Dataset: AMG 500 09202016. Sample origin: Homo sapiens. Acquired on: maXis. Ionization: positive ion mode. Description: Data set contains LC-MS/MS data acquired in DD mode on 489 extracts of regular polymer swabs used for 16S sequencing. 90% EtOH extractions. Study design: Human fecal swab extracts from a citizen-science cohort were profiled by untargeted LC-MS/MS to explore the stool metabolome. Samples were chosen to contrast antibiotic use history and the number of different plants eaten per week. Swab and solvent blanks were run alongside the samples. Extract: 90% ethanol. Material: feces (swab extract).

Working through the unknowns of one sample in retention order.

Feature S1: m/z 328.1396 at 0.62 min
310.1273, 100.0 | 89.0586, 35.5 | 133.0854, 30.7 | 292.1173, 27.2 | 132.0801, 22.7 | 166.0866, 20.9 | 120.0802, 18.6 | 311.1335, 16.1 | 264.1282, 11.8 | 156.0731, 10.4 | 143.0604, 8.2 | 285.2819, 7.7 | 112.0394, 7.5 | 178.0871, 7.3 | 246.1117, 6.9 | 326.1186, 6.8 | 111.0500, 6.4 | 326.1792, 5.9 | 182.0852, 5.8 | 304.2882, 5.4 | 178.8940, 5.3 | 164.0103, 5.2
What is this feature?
Tentative composition C15H22NO7+.
Annotated peaks: 89.0586: C4H9O2+ | 112.0394: C5H6NO2+ | 120.0802: C8H10N+ | 132.0801: C9H10N+ | 133.0854: C6H13O3+ | 246.1117: C14H16NO3+ | 292.1173: C15H18NO5+ | 310.1273: C15H20NO6+

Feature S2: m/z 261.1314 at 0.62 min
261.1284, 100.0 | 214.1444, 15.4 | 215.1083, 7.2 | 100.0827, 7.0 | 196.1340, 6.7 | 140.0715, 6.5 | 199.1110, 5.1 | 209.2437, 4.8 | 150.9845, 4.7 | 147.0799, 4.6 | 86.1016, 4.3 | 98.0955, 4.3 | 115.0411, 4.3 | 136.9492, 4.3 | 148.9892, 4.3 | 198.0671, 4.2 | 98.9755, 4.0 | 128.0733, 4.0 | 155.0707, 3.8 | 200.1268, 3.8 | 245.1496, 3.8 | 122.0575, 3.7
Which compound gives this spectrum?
Tentative composition C10H22NaO6+. This ion alone may not settle the call.

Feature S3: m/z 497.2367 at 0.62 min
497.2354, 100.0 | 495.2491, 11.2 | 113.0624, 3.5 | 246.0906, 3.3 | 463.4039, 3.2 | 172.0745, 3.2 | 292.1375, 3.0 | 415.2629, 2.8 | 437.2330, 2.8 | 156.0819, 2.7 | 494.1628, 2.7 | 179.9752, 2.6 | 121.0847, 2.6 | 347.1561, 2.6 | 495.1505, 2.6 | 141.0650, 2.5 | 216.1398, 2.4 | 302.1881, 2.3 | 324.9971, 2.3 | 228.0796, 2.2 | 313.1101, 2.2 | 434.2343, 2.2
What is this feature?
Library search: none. No confident formula. Small ions: 141.0650 C6H9N2O2+, 121.0847 C5H13O3+.

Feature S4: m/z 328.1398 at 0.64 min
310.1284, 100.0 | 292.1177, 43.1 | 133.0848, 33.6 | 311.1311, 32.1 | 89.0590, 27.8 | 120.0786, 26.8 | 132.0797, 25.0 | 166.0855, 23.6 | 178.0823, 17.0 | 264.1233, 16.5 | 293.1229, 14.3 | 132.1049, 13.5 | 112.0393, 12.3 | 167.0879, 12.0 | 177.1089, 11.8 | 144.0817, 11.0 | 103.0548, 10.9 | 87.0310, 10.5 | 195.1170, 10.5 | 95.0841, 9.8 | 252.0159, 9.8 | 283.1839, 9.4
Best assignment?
Tentative composition C15H22NO7+. This scan alone may not settle the call.

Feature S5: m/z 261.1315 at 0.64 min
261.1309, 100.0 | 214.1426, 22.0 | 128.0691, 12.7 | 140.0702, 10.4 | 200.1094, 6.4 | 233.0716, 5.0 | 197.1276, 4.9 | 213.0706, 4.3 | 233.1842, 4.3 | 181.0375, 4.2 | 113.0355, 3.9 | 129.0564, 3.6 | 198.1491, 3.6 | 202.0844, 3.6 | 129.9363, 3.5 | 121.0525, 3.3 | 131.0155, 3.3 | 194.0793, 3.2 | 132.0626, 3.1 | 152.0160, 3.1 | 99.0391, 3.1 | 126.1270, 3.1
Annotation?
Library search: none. No confident formula. Small ions: 140.0702 C7H10NO2+, 126.1270 C8H16N+.

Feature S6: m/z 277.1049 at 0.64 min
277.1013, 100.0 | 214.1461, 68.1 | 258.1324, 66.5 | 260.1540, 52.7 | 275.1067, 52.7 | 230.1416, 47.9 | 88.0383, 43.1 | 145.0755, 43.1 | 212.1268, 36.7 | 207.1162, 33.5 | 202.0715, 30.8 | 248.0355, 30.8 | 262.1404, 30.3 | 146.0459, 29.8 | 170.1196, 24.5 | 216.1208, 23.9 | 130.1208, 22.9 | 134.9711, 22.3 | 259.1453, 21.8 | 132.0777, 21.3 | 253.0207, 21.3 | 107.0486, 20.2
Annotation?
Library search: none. No confident formula. Losses from the precursor: C2H5NO2 to 202.0715. Small ions: 145.0755 C9H9N2+, 107.0486 C7H7O+, 88.0383 C3H6NO2+.

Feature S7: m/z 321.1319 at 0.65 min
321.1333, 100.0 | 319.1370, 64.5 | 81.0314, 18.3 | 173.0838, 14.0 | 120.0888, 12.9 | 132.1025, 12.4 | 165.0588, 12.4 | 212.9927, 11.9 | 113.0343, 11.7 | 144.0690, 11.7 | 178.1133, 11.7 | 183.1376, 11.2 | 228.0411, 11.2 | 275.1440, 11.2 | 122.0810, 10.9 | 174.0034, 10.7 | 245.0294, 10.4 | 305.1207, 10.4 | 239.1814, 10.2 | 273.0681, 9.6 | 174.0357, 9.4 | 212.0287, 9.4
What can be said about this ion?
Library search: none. No confident formula. Small ions: 122.0810 C4H12NO3+, 113.0343 C4H5N2O2+.

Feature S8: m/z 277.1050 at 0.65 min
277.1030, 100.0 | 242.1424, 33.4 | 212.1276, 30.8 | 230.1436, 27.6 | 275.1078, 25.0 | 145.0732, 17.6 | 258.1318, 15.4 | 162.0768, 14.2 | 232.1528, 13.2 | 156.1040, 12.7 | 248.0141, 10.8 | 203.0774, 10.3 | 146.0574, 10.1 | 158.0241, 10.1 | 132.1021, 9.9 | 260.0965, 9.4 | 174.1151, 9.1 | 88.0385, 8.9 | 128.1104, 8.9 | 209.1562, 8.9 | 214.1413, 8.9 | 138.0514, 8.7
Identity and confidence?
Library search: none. No confident formula. Small ions: 162.0768 C7H8N5+, 88.0385 C3H6NO2+.

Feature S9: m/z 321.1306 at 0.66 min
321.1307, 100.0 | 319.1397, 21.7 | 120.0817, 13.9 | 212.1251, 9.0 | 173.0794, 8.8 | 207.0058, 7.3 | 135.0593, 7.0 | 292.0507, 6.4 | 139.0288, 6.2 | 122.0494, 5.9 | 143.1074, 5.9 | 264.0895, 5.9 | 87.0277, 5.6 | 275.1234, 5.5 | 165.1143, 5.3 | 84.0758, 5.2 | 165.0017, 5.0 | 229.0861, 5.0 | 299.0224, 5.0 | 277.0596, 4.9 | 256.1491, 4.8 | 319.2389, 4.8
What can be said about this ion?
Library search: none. No confident formula. Losses from the precursor: CH2O2 to 275.1234.

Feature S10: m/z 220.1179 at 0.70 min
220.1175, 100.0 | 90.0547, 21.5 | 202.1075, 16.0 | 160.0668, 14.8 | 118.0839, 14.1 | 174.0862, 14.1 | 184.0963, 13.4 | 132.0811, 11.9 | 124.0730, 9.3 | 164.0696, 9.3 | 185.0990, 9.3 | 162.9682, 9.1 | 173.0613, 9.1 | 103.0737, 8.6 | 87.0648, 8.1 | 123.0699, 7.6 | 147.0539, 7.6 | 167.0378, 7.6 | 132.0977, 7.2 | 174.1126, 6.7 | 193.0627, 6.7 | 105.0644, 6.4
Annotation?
Tentatively pantothenic acid, CC(C)(CO)C(O)C(=O)NCCC(=O)O (C9H17NO5, [M+H]+).

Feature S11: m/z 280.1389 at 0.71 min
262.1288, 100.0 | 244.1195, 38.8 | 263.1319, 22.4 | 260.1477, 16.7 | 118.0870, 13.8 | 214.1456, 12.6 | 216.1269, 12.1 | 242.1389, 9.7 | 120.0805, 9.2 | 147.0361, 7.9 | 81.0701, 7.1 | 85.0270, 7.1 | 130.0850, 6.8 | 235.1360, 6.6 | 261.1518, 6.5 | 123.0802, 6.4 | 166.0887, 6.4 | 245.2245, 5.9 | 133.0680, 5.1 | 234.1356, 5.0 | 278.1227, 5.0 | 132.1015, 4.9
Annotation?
Tentative composition C11H22NO7+. This scan alone may not settle the call.

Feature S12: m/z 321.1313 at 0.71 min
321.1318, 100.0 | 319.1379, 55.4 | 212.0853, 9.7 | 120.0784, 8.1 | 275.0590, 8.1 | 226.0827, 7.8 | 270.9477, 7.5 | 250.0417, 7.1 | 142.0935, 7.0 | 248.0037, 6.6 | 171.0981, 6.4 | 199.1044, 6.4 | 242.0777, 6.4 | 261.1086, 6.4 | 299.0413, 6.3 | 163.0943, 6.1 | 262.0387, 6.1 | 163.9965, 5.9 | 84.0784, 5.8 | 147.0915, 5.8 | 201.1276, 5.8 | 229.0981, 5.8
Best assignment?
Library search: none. No confident formula. Losses from the precursor: C2H4O2 to 261.1086. Small ions: 147.0915 C9H11N2+.

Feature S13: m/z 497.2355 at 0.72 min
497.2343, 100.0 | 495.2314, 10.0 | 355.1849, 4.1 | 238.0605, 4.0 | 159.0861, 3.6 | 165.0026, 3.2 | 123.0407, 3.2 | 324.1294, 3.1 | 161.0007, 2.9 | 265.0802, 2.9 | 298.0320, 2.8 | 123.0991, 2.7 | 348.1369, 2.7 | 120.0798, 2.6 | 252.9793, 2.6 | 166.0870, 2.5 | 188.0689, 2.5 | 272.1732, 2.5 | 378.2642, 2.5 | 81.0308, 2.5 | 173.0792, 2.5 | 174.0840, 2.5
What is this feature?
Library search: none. No confident formula. Small ions: 120.0798 C8H10N+.

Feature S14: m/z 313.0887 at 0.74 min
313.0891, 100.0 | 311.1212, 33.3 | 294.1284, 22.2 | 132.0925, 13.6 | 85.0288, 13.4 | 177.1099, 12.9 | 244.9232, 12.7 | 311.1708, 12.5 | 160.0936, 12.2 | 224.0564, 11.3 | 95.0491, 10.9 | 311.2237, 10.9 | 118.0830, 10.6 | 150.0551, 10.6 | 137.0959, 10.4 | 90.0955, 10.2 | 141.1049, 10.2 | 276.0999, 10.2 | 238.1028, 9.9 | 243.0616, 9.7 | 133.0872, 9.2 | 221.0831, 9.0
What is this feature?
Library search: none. No confident formula. Small ions: 95.0491 C6H7O+.

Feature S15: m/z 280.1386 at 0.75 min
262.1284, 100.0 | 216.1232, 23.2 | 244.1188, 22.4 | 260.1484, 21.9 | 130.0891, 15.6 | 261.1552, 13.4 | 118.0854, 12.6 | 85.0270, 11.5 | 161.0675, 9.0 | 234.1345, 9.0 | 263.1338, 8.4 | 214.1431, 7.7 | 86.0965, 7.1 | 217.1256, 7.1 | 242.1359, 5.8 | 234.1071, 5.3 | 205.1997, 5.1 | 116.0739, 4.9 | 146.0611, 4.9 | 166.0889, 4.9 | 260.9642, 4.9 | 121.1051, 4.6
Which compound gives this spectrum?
Tentative composition C11H22NO7+.

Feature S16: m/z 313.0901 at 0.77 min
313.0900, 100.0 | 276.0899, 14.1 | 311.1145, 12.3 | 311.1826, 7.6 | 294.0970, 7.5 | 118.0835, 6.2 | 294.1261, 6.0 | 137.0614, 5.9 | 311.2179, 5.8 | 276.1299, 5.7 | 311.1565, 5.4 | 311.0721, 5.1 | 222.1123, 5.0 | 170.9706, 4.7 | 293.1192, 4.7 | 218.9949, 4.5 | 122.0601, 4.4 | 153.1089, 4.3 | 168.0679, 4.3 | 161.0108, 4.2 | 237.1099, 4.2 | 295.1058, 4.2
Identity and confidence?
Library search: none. No confident formula. Small ions: 122.0601 C7H8NO+.

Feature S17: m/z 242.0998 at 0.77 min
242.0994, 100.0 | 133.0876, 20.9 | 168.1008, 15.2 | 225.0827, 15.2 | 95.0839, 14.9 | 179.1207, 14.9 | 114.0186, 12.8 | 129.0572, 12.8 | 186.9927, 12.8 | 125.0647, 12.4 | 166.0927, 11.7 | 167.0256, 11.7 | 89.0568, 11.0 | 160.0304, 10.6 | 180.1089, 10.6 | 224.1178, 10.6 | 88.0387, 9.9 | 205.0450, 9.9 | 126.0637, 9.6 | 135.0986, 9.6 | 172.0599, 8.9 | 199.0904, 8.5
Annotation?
Composition C9H17NNaO5+; not identified further. This ion alone may not settle the call.

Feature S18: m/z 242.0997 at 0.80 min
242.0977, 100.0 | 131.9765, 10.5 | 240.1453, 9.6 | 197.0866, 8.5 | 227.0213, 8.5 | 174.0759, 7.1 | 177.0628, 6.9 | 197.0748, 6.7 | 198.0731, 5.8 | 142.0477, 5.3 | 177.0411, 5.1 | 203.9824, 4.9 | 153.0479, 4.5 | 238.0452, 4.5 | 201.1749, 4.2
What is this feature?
Composition C9H17NNaO5+; not identified further. This ion alone may not settle the call.

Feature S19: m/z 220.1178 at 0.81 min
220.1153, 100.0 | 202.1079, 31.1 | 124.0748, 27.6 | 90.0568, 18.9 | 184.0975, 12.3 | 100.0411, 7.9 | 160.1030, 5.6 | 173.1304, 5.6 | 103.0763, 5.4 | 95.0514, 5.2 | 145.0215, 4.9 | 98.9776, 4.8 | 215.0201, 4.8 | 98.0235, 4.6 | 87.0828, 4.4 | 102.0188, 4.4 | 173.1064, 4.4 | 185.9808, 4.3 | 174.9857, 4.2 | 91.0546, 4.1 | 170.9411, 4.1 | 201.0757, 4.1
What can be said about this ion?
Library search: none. No confident formula. Small ions: 173.1064 C11H13N2+.

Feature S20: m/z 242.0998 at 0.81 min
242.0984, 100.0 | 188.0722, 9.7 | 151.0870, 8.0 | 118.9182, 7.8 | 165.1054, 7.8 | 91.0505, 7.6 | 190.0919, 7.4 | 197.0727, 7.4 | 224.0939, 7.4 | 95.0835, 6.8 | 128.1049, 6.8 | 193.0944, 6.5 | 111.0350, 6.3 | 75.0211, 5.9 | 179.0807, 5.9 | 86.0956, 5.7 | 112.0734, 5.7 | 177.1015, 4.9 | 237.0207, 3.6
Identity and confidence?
Composition C9H17NNaO5+; not identified further. This ion alone may not settle the call.

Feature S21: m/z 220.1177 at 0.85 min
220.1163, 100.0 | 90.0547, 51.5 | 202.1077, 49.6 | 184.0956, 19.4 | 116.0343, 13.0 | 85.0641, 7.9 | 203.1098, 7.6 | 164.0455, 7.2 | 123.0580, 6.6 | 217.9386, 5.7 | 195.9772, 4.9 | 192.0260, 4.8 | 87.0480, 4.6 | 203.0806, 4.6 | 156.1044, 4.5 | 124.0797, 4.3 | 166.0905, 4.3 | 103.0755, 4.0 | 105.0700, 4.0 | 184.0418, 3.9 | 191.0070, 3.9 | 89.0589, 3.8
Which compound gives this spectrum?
Tentatively pantothenic acid, CC(C)(CO)C(O)C(=O)NCCC(=O)O (C9H17NO5, [M+H]+). This scan alone may not settle the call.
Chance of each structure for C9H17NO5 [M+H]+: pantothenic acid, CC(C)(CO)C(O)C(=O)NCCC(=O)O, p=0.52 | other, p=0.48
Annotated peaks: 85.0641: C5H9O+ | 89.0589: C4H9O2+ | 90.0547: C3H8NO2+ | 103.0755: C5H11O2+ | 105.0700: C8H9+ | 116.0343: C4H6NO3+ | 184.0956: C9H14NO3+ | 220.1163: precursor

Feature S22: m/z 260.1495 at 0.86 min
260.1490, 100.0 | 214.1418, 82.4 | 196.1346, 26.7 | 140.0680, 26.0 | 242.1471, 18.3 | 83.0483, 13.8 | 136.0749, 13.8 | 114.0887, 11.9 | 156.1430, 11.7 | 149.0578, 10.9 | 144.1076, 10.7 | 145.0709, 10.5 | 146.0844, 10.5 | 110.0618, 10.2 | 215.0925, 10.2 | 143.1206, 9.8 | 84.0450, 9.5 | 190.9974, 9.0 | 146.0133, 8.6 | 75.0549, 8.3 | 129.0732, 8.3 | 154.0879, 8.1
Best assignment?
Composition C12H22NO5+; not identified further.
